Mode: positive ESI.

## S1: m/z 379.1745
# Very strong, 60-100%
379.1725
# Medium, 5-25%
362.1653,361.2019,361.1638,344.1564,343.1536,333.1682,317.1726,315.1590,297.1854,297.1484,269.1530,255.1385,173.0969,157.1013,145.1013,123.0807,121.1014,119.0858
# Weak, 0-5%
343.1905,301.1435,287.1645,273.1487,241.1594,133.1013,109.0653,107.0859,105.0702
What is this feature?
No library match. No formula scored well. Precursor loses H2O to 361.1638, 2 H2O to 343.1536, CH2O2 + H2O to 315.1590. Low-mass fragments fit 157.1013 C12H13+, 145.1013 C11H13+, 133.1013 C10H13+, 123.0807 C8H11O+, 121.1014 C9H13+, 119.0858 C9H11+, 109.0653 C7H9O+, 107.0859 C8H11+, 105.0702 C8H9+. It comes off at 382 s.

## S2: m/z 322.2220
# Very strong, 60-100%
215.1277,147.0652 [C6H11O4+],129.0547 [C6H9O3+]
# Strong, 25-60%
287.1856 [C15H27O5+ loss of H2O + NH3],111.0443 [C6H7O2+],101.0601 [C5H9O2+]
# Medium, 5-25%
233.1382 [C11H21O5+ loss of C4H11NO],201.1120,83.0497 [C5H7O+]
# Weak, 0-5%
197.1170
Which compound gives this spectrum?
Ion C15H32NO6+, likely [M+NH4]+ of C15H28O6; structure open. Likely class: Fatty Acyls. (p = 0.99). It comes off at 387 s.

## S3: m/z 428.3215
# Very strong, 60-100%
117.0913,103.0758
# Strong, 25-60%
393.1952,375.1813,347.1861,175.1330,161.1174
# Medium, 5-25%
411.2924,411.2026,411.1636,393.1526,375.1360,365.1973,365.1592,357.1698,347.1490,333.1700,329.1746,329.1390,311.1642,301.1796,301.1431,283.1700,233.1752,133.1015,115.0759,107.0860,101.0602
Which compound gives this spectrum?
Ion C20H46NO8+, likely [M+NH4]+ of C20H42O8; structure open. Much of the strong signal is not assigned to this ion. It comes off at 388 s.

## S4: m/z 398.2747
# Very strong, 60-100%
131.0704 [C6H11O3+]
# Medium, 5-25%
398.2701,381.1913,381.1471,363.1806,363.1430,345.1700,345.1324,335.1852,335.1485,327.1583,321.1699,317.1750,317.1384,299.1641,271.1695,257.1533,117.0912 [C6H13O2+],103.0758 [C5H11O2+]
# Weak, 0-5%
303.1590,271.1333,171.1163 [C13H15+]
What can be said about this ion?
Ion C18H40NO8+, likely [M+NH4]+ of C18H36O8; structure open. (p = 0.87). It comes off at 388 s.
Possible structures for C18H36O8 [M+NH4]+ (probability): CC(O)COC(C)COC(C)COC(C)COC(C)COC(C)C(=O)O (in silico): 0.13; CC(O)COC(C)COC(C)COC(C)C(=O)OC(C)COC(C)CO: 0.04; not listed: 0.83

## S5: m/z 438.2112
# Very strong, 60-100%
438.2105 [precursor]
# Strong, 25-60%
421.1855 [C22H29O8+ loss of NH3],403.1728,385.1595,357.1700 [C21H25O5+ loss of CH7NO3]
# Medium, 5-25%
403.2132,385.2096 [C19H31NO7+•],375.1806 [C21H27O6+ loss of CH5NO2],367.1534 [C22H23O5+ loss of H9NO3],357.2073,343.1538 [C20H23O5+ loss of C2H9NO3],339.1958,339.1591 [C21H23O4+ loss of CH9NO4],329.1751 [C20H25O4+],315.1596 [C19H23O4+],313.1804 [C20H25O3+],311.1649 [C20H23O3+],283.1701 [C19H23O2+],229.1234 [C15H17O2+],173.0962 [C12H13O+],147.0808 [C10H11O+],145.1016 [C11H13+],135.0806 [C9H11O+],133.1015 [C10H13+],121.1014 [C9H13+],107.0860 [C8H11+],95.0862 [C7H11+],83.0498 [C5H7O+]
What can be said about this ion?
The ion is C22H32NO8+. (p = 1.00). It comes off at 389 s.

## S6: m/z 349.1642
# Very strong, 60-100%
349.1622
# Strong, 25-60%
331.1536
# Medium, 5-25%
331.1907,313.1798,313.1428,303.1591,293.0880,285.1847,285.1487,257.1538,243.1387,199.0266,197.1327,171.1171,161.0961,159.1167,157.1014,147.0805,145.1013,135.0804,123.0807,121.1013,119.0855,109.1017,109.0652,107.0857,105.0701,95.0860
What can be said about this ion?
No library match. No formula scored well. Precursor loses H2O to 331.1536, 2 H2O to 313.1428, CH2O2 to 303.1591, CH2O2 + H2O to 285.1487. Low-mass fragments fit 171.1171 C13H15+, 159.1167 C12H15+, 157.1014 C12H13+, 145.1013 C11H13+, 135.0804 C9H11O+, 123.0807 C8H11O+, 121.1013 C9H13+, 119.0855 C9H11+, 109.1017 C8H13+, 109.0652 C7H9O+, 107.0857 C8H11+, 105.0701 C8H9+, 95.0860 C7H11+. It comes off at 390 s.

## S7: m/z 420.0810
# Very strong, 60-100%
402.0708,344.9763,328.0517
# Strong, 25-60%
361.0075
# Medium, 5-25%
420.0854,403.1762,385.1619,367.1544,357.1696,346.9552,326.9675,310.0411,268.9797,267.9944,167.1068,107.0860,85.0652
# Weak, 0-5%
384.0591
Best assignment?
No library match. No formula scored well. Precursor loses H2O to 402.0708, C3H9N to 361.0075. Low-mass fragments fit 107.0860 C8H11+, 85.0652 C5H9O+. It comes off at 390 s.

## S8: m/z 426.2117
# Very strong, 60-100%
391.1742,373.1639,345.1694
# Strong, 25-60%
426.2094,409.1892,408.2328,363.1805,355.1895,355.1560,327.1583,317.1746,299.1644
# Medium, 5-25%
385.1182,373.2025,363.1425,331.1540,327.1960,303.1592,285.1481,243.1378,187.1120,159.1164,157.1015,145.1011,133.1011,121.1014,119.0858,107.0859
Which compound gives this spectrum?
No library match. No formula scored well. Low-mass fragments fit 157.1015 C12H13+, 145.1011 C11H13+, 133.1011 C10H13+, 121.1014 C9H13+, 119.0858 C9H11+, 107.0859 C8H11+. It comes off at 392 s.

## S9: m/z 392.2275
# Very strong, 60-100%
149.0235 [C8H5O3+]
# Strong, 25-60%
201.1123 [C10H17O4+],150.0269
# Medium, 5-25%
375.1829,375.1435,374.1988,357.1663,339.1596,329.1729,311.1640,283.1698,167.0342 [C8H7O4+],157.1014 [C12H13+],147.0649 [C6H11O4+],129.0547 [C6H9O3+],121.1017 [C9H13+],111.0444 [C6H7O2+],109.1014 [C8H13+],109.0653 [C7H9O+],101.0603 [C5H9O2+],95.0861 [C7H11+],83.0498 [C5H7O+],81.0706 [C6H9+]
# Weak, 0-5%
374.1609,357.1333,356.1891,264.0906,183.1171 [C14H15+]
Annotation?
Ion C18H34NO8+, likely [M+NH4]+ of C18H30O8; structure open. (p = 0.87). It comes off at 393 s.

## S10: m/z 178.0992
# Very strong, 60-100%
178.0995 [precursor],97.1016 [C7H13+ loss of CH4ClNO]
# Strong, 25-60%
125.0963,83.0861 [C6H11+ loss of C2H6ClNO]
# Medium, 5-25%
142.1226 [C8H16NO+ loss of HCl],119.0493,107.0858,100.1125 [C6H14N+ loss of C2H3ClO],100.0761 [C5H10NO+ loss of C3H7Cl],86.0606 [C4H8NO+ loss of C4H9Cl],81.0705 [C6H9+ loss of C2H8ClNO]
# Weak, 0-5%
91.0547,79.0548 [C6H7+ loss of C2H10ClNO]
Which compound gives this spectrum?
[M+H]+ of C8H16ClNO; best candidate, uncertain: 8-chlorooctanamide, NC(=O)CCCCCCCCl. (p = 0.64). It comes off at 394 s.
Possible structures for C8H16ClNO [M+H]+ (probability): 8-chlorooctanamide, NC(=O)CCCCCCCCl: 0.64; not listed: 0.36

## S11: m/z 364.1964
# Very strong, 60-100%
201.1121 [C10H17O4+]
# Strong, 25-60%
147.0652 [C6H11O4+],129.0547 [C6H9O3+],111.0444 [C6H7O2+]
# Medium, 5-25%
329.1610 [C16H25O7+ loss of H2O + NH3],183.1017 [C10H15O3+],101.0601 [C5H9O2+]
# Weak, 0-5%
83.0497 [C5H7O+]
Identity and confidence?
[M+NH4]+ of C16H26O8; best candidate, uncertain: 6-[4-(5-carboxypentanoyloxy)butoxy]-6-oxohexanoic acid, O=C(O)CCCCC(=O)OCCCCOC(=O)CCCCC(=O)O. (p = 0.63). It comes off at 395 s.
Possible structures for C16H26O8 [M+NH4]+ (probability): 6-[4-(5-carboxypentanoyloxy)butoxy]-6-oxohexanoic acid, O=C(O)CCCCC(=O)OCCCCOC(=O)CCCCC(=O)O: 0.63; 6-[3-(5-carboxypentanoyloxy)butoxy]-6-oxohexanoic acid, CC(CCOC(=O)CCCCC(=O)O)OC(=O)CCCCC(=O)O: 0.15; not listed: 0.22

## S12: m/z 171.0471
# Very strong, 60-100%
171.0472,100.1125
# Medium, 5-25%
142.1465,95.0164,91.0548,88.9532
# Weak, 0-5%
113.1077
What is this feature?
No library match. No formula scored well. Low-mass fragments fit 91.0548 C7H7+. It comes off at 396 s.

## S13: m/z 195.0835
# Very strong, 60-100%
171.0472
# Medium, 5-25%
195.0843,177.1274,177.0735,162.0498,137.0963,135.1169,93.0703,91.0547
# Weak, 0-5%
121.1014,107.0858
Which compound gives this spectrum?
Best ion formula, uncertain: C11H15OS+. The call may need more than this one scan. Much of the strong signal is not assigned to this ion. It comes off at 396 s.

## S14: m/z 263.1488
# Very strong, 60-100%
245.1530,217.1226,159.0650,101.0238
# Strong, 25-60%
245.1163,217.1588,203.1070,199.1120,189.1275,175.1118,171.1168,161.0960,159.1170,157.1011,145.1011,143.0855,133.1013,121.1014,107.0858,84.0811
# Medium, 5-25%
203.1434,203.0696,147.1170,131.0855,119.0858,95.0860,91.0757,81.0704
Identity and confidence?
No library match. No formula scored well. Low-mass fragments fit 101.0238 C4H5O3+, 95.0860 C7H11+, 91.0757 C4H11O2+, 84.0811 C5H10N+, 81.0704 C6H9+. It comes off at 398 s.

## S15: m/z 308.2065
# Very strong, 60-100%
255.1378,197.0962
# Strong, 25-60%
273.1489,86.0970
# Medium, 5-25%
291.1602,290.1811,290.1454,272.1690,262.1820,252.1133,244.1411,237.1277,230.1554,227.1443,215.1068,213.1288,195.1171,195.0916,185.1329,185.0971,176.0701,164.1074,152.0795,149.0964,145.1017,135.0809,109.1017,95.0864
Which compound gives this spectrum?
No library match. No formula scored well. Low-mass fragments fit 164.1074 C10H14NO+, 149.0964 C10H13O+, 145.1017 C11H13+, 135.0809 C9H11O+, 109.1017 C8H13+, 86.0970 C5H12N+. It comes off at 398 s.

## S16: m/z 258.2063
# Very strong, 60-100%
241.1434,223.1327,205.1223
# Strong, 25-60%
195.1382 [C12H19O2+ loss of C2H9NO],187.1119,177.1276 [C12H17O+ loss of C2H11NO2]
# Medium, 5-25%
258.2083 [precursor],240.0740,181.1225 [C11H17O2+ loss of C3H11NO],178.1225 [C11H16NO+ loss of C3H12O2],169.1012,169.0863,159.1170 [C12H15+ loss of C2H13NO3],149.1330 [C11H17+],135.1170 [C10H15+],127.0759 [C7H11O2+],123.0807 [C8H11O+],121.1014 [C9H13+],121.0652 [C8H9O+],119.0857 [C9H11+],113.0601 [C6H9O2+],111.0807 [C7H11O+],109.1016 [C8H13+],109.0650 [C7H9O+],107.0861 [C8H11+],95.0861 [C7H11+],93.0703 [C7H9+],81.0706 [C6H9+]
Identity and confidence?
The ion is C14H28NO3+. (p = 0.94). It comes off at 401 s.

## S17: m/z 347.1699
# Very strong, 60-100%
201.1118 [C10H17O4+]
# Medium, 5-25%
329.1749,329.1375,311.2409,311.1644,301.1798,283.1694,269.1541,231.1402,229.1224 [C15H17O2+],199.1118 [C14H15O+],173.1325 [C13H17+],171.1164 [C13H15+],159.1163 [C12H15+],157.1008 [C12H13+],147.0653 [C6H11O4+],145.1013 [C11H13+],133.1017 [C10H13+],129.0547 [C6H9O3+],121.1011 [C9H13+],119.0857 [C9H11+],111.0443 [C6H7O2+],107.0859 [C8H11+],101.0602 [C5H9O2+],95.0860 [C7H11+],83.0496 [C5H7O+],81.0704 [C6H9+],76.0400
What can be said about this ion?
Best ion formula, uncertain: C16H27O8+. (p = 0.65). It comes off at 403 s.

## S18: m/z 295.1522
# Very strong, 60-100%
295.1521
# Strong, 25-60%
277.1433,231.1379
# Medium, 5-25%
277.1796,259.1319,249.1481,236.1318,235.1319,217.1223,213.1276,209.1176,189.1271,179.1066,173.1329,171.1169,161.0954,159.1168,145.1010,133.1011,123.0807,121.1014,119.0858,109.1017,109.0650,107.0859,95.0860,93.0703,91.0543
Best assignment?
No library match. No formula scored well. Precursor loses H2O to 277.1433, 2 H2O to 259.1319, CH2O2 to 249.1481, CH2O2 + H2O to 231.1379. Low-mass fragments fit 171.1169 C13H15+, 159.1168 C12H15+, 145.1010 C11H13+, 133.1011 C10H13+, 123.0807 C8H11O+, 121.1014 C9H13+, 119.0858 C9H11+, 109.1017 C8H13+, 109.0650 C7H9O+, 107.0859 C8H11+, 95.0860 C7H11+, 93.0703 C7H9+, 91.0543 C7H7+. It comes off at 404 s.

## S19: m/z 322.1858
# Very strong, 60-100%
157.0496 [C7H9O4+]
# Strong, 25-60%
305.1381
# Medium, 5-25%
305.1746,304.1927,304.1581,287.1641,287.1284,286.1525,276.1653,269.1542,259.1696,259.1330,258.1568,245.1523,241.1224,213.1646,203.0917 [C9H15O5+],157.1004,149.0962 [C10H13O+],147.0654 [C6H11O4+],145.1015 [C11H13+],129.0546 [C6H9O3+],121.1014 [C9H13+],111.0445 [C6H7O2+],105.0702 [C8H9+],101.0600 [C5H9O2+],95.0858 [C7H11+],93.0701 [C7H9+]
Best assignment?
Best ion formula, uncertain: C14H28NO7+. (p = 0.65). It comes off at 406 s.

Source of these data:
Source given for the study: environmental samples
Instrument: Q Exactive
Sample metadata: extract: solid phase extraction (PPL), methanol elution; method: C18 reverse phase, Q Exactive; setting: reef; depth (m): 10; material: seawater dissolved organic matter
Study: DOM samples from Aruba 2019
